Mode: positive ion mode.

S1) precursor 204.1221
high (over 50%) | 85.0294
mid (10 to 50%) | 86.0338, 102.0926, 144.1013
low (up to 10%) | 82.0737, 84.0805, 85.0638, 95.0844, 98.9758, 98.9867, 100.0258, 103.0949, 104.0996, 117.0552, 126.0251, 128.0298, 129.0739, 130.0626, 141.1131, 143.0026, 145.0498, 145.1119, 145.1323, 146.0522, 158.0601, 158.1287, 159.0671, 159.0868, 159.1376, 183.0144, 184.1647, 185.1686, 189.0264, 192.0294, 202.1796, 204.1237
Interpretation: Composition C9H18NO4+; not identified further. A better scan would help confirm this. Observed at 0.3 min.

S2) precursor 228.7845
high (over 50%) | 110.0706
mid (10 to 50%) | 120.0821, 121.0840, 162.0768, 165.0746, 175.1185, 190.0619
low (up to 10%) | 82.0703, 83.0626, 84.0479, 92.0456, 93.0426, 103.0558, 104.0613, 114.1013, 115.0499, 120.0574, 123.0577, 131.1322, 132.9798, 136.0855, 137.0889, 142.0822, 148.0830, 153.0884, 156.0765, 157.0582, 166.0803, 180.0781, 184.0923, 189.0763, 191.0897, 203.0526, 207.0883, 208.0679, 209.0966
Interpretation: Not annotated. Observed at 0.5 min.

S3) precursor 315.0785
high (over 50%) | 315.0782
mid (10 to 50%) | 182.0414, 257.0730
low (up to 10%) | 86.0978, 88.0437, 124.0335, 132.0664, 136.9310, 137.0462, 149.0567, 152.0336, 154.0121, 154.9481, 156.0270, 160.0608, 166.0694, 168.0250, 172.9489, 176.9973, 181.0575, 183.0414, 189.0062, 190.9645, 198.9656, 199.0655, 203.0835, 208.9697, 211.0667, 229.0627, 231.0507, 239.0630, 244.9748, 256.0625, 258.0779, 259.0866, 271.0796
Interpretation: Likely EDTA, O=C(O)CN(CCN(CC(=O)O)CC(=O)O)CC(=O)O (C10H16N2O8, [M+Na]+). Likely class: Carboxylic acids and derivatives. Observed at 0.3 min.
Peaks:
149.0567 C7H10NaO2+
154.0121 C6H4NO4+
156.0270 C4H7NNaO4+
160.0608 C6H10NO4+ (*CCN(CC(=O)O)CC(=O)O)
166.0694 C5H12NO5+
181.0575 C6H10N2NaO3+
182.0414 C6H9NNaO4+
239.0630 C8H12N2NaO5+
257.0730 C8H14N2NaO6+
315.0782 precursor
Candidates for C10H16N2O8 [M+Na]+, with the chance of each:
EDTA, O=C(O)CN(CCN(CC(=O)O)CC(=O)O)CC(=O)O 0.88
none of these 0.12

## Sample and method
Organism or sample type: Mus musculus
MS platform: impact
Study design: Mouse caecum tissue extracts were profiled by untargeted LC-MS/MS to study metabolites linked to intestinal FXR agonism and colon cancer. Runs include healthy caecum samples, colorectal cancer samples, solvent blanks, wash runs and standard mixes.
Material: caecum tissue
Health: colorectal cancer
Method: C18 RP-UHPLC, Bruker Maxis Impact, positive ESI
Extract: methanol-water (1:1)
Title: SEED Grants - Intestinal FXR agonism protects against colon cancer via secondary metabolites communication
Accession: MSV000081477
